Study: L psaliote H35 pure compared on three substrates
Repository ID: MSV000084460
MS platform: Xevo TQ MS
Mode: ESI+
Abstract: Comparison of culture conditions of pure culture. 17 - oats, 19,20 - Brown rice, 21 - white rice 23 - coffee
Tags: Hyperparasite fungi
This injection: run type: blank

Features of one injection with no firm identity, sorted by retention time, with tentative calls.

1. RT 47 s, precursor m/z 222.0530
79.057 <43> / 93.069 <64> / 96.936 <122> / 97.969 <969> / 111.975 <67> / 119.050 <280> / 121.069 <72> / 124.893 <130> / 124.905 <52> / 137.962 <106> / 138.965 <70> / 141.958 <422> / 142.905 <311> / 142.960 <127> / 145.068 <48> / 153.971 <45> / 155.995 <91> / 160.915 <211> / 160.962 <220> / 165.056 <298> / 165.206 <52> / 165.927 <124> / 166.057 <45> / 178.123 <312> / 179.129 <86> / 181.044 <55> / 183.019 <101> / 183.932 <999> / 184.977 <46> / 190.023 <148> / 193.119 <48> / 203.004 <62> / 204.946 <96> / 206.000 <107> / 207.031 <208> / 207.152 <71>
Best ion formula, uncertain: C12H9NNaO2+. Some main peaks are unassigned, so the spectrum may be mixed.

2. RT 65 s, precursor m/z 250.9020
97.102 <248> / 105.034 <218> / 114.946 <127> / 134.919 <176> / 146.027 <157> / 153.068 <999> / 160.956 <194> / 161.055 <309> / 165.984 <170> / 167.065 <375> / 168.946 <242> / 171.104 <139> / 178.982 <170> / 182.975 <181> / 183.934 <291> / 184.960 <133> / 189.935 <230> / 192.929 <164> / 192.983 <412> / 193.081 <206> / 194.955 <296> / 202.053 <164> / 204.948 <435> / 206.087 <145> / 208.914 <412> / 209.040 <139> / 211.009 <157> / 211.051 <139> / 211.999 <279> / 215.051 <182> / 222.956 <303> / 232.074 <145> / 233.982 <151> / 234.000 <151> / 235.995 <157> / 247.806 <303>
No formula scored well. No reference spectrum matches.

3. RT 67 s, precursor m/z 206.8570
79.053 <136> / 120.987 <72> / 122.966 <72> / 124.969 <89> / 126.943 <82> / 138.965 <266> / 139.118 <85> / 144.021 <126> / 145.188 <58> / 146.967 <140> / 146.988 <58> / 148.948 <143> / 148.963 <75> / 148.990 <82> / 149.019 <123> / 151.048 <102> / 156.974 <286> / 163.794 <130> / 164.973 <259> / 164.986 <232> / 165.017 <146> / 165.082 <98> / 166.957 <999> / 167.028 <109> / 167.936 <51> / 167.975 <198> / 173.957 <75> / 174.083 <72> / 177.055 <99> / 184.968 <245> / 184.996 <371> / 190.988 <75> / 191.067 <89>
Reads as inorganic or metal-containing ion.

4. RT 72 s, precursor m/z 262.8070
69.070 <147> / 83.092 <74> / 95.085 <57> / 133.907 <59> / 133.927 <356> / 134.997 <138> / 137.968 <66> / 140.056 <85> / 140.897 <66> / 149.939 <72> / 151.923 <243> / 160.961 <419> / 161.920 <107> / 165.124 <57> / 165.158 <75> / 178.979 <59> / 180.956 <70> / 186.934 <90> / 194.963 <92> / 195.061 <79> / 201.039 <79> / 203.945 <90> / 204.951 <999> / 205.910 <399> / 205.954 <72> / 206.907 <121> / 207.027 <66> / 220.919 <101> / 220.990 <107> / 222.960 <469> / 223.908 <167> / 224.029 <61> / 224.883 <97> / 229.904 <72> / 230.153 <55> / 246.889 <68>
Reads as inorganic or metal-containing ion.

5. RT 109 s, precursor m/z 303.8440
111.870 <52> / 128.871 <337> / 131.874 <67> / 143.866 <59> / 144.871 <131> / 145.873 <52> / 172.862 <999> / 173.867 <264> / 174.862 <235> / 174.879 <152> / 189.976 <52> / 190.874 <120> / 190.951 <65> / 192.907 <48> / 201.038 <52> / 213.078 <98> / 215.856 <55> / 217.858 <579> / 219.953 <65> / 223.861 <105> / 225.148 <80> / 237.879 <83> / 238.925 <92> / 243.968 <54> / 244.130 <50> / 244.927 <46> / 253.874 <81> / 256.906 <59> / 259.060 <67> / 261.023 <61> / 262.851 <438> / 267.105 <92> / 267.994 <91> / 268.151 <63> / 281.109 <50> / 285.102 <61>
Reads as inorganic or metal-containing ion.

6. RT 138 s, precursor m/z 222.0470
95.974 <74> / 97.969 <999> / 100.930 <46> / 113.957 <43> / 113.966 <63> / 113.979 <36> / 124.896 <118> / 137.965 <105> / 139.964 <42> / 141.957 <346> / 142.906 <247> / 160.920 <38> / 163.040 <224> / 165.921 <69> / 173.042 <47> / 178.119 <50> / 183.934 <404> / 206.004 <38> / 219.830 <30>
Reads as inorganic or metal-containing ion.

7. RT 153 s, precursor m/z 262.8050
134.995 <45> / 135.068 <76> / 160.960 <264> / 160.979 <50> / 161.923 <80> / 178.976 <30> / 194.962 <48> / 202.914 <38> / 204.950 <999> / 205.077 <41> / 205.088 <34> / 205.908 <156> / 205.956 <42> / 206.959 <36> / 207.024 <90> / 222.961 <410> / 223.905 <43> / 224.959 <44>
Reads as inorganic or metal-containing ion.

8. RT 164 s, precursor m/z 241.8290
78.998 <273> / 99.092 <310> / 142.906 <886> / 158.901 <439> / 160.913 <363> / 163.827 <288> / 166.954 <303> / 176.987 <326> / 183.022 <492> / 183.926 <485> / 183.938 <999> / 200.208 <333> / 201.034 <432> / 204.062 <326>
Reads as inorganic or metal-containing ion.
